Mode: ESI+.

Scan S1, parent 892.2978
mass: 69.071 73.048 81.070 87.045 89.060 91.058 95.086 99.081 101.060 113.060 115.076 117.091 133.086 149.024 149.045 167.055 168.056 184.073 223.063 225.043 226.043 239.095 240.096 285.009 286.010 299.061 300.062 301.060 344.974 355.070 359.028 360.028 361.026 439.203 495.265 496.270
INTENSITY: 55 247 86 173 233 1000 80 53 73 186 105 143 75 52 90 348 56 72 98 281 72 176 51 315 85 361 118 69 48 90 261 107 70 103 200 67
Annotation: Likely siloxane background ion. Estimated probability 0.95. tR 3343 s.

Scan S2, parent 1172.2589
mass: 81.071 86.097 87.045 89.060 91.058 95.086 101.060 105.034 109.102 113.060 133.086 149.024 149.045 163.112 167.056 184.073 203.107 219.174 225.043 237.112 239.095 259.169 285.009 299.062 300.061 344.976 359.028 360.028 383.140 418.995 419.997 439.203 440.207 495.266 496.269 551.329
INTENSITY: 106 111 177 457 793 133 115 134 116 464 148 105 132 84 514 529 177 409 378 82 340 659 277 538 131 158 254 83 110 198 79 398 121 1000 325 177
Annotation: Small ions: 89.060 C4H9O2+, 87.045 C4H7O2+, 86.097 C5H12N+, 81.071 C6H9+. Possible markers: 89.060 (polyethylene glycol unit). Formula: undetermined. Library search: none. tR 3346 s.

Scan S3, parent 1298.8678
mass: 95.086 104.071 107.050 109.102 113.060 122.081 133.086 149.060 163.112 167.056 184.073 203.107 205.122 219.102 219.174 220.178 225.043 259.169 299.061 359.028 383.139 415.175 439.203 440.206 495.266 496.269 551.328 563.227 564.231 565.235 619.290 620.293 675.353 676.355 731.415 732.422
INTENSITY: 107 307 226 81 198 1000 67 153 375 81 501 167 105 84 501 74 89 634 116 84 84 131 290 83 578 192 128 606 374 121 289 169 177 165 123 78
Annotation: Small ions: 122.081 C4H12NO3+, 104.071 C4H10NO2+. Formula: undetermined. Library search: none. tR 3344 s.

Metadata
Species: Theonella swinhoei
MS platform: Q Exactive
Strain: yellow chemotype
Dataset: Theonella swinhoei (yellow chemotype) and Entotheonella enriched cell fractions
